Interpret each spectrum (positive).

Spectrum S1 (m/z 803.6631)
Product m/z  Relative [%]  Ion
58.976  10
156.998  10
184.075  100
184.148  9
185.074  9
195.099  8
220.847  8
313.182  7
327.210  9
328.207  8
329.079  8
366.230  9
369.184  9
373.064  6
441.010  9
467.190  7
473.298  8
476.322  8
494.457  8  C31H60NO3+
549.472  8
606.580  9  C39H76NO3+
661.614  10
674.603  8
688.610  7
709.374  7
786.703  9
801.677  7
801.717  10
Call: A weak lead: SM 40:1;O3, C45H91N2O7P, [M+H]+. Estimated probability 0.69. Retention 480 s.

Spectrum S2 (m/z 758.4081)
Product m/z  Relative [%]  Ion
93.888  7
102.056  7  C4H8NO2+
169.098  7  C8H13N2O2+
171.114  15  C8H15N2O2+
183.116  7  C14H15+
217.134  26  C13H17N2O+
227.105  26
228.101  7
230.123  7  C8H16N5O3+
245.127  16
246.129  10
247.132  12
260.794  8
268.170  12  C18H22NO+
308.178  8
325.917  7
344.181  100
345.189  16
387.241  11
428.225  7
441.256  7
512.326  11
588.300  31
589.304  13
590.305  7
625.072  7
659.336  8  C32H47N6O9+
758.398  14
Call: Likely formula C37H55N7O10 ([M+H]+, ion C37H56N7O10+). A better scan would help confirm this. Estimated probability 0.76. Retention 236 s.
Candidates for C37H55N7O10 [M+H]+, with the chance of each: CC(NC(=O)C(N)C(C)C)C(=O)N1CCCC1C(=O)NC(Cc1ccccc1)C(=O)N1CCCC1C(=O)NC(CCC(=O)O)C(=O)NC(C(=O)O)C(C)C (in silico) (16%); other (84%)

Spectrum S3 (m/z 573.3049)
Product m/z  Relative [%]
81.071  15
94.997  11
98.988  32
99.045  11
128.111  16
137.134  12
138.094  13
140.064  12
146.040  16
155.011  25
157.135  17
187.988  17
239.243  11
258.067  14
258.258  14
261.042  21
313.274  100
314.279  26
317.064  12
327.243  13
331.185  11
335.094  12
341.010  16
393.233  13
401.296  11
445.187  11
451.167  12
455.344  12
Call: A weak lead: LPI 16:0, C25H49O12P, [M+H]+. Retention 388 s.

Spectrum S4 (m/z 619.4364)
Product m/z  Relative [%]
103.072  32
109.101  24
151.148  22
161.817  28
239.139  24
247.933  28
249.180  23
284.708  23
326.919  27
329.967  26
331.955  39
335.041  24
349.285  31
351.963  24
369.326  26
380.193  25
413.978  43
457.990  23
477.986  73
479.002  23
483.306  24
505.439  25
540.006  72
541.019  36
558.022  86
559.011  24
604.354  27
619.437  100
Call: Small ions: 151.148 C11H19+, 109.101 C8H13+. Retention 460 s.

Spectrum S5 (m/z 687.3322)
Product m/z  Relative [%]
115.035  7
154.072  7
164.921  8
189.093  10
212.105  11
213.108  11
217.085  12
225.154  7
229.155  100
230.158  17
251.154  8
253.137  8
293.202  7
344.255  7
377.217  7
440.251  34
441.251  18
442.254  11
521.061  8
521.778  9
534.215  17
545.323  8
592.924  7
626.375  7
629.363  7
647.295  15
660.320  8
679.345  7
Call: No confident match or formula. Retention 246 s.

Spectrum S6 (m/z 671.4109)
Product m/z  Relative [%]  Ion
84.083  8
98.062  12
120.084  15
139.009  9
154.105  10
162.085  9
168.881  8
171.159  10  C8H19N4+
199.143  13
216.122  8
239.120  8
245.128  18  C14H17N2O2+
255.956  8
263.136  13  C9H19N4O5+
279.175  11
292.114  8
296.202  9  C20H26NO+
342.189  9  C17H28NO6+
343.198  10  C15H27N4O5+
351.089  10
370.660  9
376.218  18  C15H30N5O6+
399.688  11
420.197  8
473.277  100  C25H37N4O5+
474.281  27
474.349  12  C31H44N3O+
481.215  9
Call: Tentative composition C35H55N6O7+. A better scan would help confirm this. Estimated probability 0.71. Retention 257 s.

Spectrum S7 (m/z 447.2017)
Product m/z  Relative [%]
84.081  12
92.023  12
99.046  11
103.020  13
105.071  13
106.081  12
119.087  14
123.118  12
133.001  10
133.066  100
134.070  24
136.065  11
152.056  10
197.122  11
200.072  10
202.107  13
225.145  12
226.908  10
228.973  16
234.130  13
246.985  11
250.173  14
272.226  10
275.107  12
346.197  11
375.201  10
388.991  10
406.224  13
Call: Small ions: 123.118 C9H15+, 119.087 C9H11+, 84.081 C5H10N+. Retention 322 s.

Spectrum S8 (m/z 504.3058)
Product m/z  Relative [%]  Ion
68.018  9
85.105  9
98.983  10
120.968  11  C2H2O4P+
144.067  8
153.046  7
177.003  8
195.003  38  C3H9NaO6P+
198.977  8
202.110  9
229.199  8
289.132  9
307.893  8
324.906  9
333.221  9
341.304  82  C21H41O3+
342.310  11
360.943  8
364.285  9
367.346  9
379.228  8
381.290  9
389.191  8
443.251  42  C21H41NaO6P+
460.303  8
461.264  100  C21H43NaO7P+
462.270  27
504.303  30  precursor
Call: Probably LPE 18:0, C23H48NO7P, as [M+Na]+. Estimated probability 0.81. Retention 441 s.

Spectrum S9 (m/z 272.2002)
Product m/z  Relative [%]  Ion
84.079  15
99.044  10
103.094  10
129.071  10  C10H9+
130.063  13
131.007  9
131.082  14
146.064  10
148.096  11
149.012  11
159.069  100
159.102  10
160.075  19  C10H10NO+
170.915  10
172.076  40  C11H10NO+
173.079  22
177.127  11  C12H17O+
184.081  17
185.080  9
187.097  11
188.825  10
188.877  10
200.106  13  C13H14NO+
200.900  10
202.107  14
203.035  10
256.262  12
272.202  93  precursor
Call: Tentatively 2-Nonylquinolin-4(1h)-One, CCCCCCCCCc1cc(=O)c2ccccc2[nH]1 or a related isomer (C18H25NO, [M+H]+). Likely class: Quinolines and derivatives. Estimated probability 0.57. Retention 375 s.
Candidates for C18H25NO [M+H]+, with the chance of each: 2-Nonylquinolin-4(1h)-One, CCCCCCCCCc1cc(=O)c2ccccc2[nH]1 (21%); other (79%)

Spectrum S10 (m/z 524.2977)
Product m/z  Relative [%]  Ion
77.039  14  C6H5+
86.096  16  C5H12N+
88.047  12
95.088  14
98.987  15
103.052  12
108.092  15
110.106  14
121.110  16
124.936  12
135.118  11  C10H15+
149.138  16
155.012  15
173.027  20
184.072  12  C5H15NO4P+
216.935  13
258.101  13
265.254  11  C18H33O+
266.176  16  C15H24NO3+
282.275  15
309.031  11
339.290  100  C21H39O3+
340.290  23
373.144  14
399.128  11
467.027  11
485.279  16
492.253  14
Call: A weak lead: LPS 18:1, C24H46NO9P, [M+H]+. Estimated probability 0.57. Retention 404 s.

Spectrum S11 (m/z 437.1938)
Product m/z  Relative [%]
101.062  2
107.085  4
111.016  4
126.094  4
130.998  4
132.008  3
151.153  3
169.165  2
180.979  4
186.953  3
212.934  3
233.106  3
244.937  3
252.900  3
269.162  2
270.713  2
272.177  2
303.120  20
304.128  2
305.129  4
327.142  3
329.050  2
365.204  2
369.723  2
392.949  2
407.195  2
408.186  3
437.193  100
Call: Tentative composition C24H30NaO6+. A better scan would help confirm this. Retention 365 s.

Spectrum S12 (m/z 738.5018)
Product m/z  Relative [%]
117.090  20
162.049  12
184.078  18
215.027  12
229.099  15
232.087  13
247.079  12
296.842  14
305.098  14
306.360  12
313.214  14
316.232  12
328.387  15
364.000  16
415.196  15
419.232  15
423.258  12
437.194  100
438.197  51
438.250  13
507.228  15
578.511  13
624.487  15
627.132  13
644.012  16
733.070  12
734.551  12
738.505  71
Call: Tentative composition C41H73NO8P+. A better scan would help confirm this. Retention 371 s.

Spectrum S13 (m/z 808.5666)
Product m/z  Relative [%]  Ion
183.889  4
184.073  100  C5H15NO4P+
185.071  8
216.183  3
286.987  4
315.187  4
343.234  4
343.798  4
359.219  4
410.978  4
413.270  4
472.287  5
519.280  3
552.318  3
578.503  4
592.199  5
628.642  3
641.587  3
651.407  4
652.473  3
685.063  4
690.482  5
691.481  4
713.643  3
772.541  5
790.570  5
791.567  7
808.569  12  precursor
Call: Likely formula C42H82NO11P ([M+H]+, ion C42H83NO11P+). Likely class: Glycerophospholipids. A better scan would help confirm this. Estimated probability 0.76. Retention 468 s.
Candidates, with the chance of each: CCCCCCCCCCCCCCCC(=O)OCC(COP(=O)([O-])OCC[N+](C)(C)C)OC(=O)CCCCCCCC1OOC(CCCCCCCC)O1 as [M+H]+ (27%); CCCCCCCCCCCCCCCC(=O)OCC(COP(=O)(O)OCC[N+](C)(C)C)OC(=O)CCCCCCCC1OOOC1CCCCCCCC as [M]+ (10%); other (63%)

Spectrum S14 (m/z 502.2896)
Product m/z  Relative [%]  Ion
53.998  10  C2NO+
104.106  12  C5H14NO+
120.968  13  C2H2O4P+
121.034  11
125.113  13
145.009  11
148.123  15
159.112  13
176.990  25
200.953  13
250.110  11
256.873  13
265.091  14
273.060  13
279.270  13  C19H35O+
305.973  11
337.257  13
339.293  44
340.295  23
385.177  13
412.296  14
441.233  20
449.263  15
459.248  100  C21H41NaO7P+
460.249  22
461.241  10
496.762  12
502.286  22  precursor
Call: Likely formula C23H46NO7P ([M+Na]+, ion C23H46NNaO7P+). Likely class: Glycerophospholipids. Estimated probability 0.96. Retention 411 s.

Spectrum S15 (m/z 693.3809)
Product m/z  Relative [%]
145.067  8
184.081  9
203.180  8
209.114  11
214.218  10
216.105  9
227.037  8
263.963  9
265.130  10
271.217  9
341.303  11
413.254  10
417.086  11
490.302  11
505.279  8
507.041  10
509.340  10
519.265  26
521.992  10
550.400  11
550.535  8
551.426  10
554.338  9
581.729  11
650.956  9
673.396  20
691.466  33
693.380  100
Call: Precursor loses C8H13NO5 to 490.302. Retention 491 s.

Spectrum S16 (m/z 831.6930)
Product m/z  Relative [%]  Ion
104.106  9  C5H14NO+
124.998  7  C4HN2O3+
126.004  8
152.120  10
184.074  100
185.076  8
186.080  16
249.155  10
279.081  6
297.226  6
336.885  8
371.238  13
450.225  7
551.477  9
562.327  9
577.517  7
578.535  7
590.333  7
613.615  6
645.292  7
686.962  6
687.499  8
689.648  7
690.651  6  C41H89NO4P+
749.300  6
762.493  7
796.221  6
831.689  10  precursor
Call: Tentative composition C47H96N2O7P+. Retention 464 s.

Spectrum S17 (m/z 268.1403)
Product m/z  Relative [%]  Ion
79.081  4
89.926  5
94.042  14
109.050  3
110.036  11
119.036  11  C5H3N4+
132.101  5  C6H14NO2+
135.030  7  C5H3N4O+
135.109  4
136.065  6
137.047  100
137.074  5
138.047  4
139.049  4
211.107  4
Call: Likely formula C11H17N5O3 ([M+H]+, ion C11H18N5O3+). Likely class: Carboxylic acids and derivatives. A better scan would help confirm this. Estimated probability 0.84. Retention 25 s.

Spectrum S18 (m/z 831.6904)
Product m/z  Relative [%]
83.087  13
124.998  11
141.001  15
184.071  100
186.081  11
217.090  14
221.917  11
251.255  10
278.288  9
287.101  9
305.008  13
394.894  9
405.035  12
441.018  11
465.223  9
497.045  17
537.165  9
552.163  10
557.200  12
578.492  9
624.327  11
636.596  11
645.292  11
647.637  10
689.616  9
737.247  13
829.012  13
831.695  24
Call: Tentative composition C47H96N2O7P+. A better scan would help confirm this. Retention 424 s.

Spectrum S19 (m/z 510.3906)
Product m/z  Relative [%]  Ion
46.039  6
87.097  10
89.061  11
98.986  17
104.108  100  C5H14NO+
105.109  9
109.101  9  C8H13+
124.922  7
125.001  42
143.931  8
156.100  10
167.072  7
167.955  8
169.008  10
172.060  8
184.074  53  C5H15NO4P+
184.093  14
185.076  8
208.984  8
209.076  7
218.005  7
242.279  12
243.294  10
341.299  7
372.131  9
389.238  7
463.378  6
510.388  38  precursor
Call: Likely formula C26H56NO6P ([M+H]+, ion C26H57NO6P+). Likely class: Glycerophospholipids. Estimated probability 0.78. Retention 455 s.

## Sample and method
Organism listed for the study: Homo sapiens
Mass spectrometer: maXis
Preparation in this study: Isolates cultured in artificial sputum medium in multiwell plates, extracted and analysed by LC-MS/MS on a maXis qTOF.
Sample: medium: artificial sputum medium; material: culture
Data set: CF Strains ASM Media
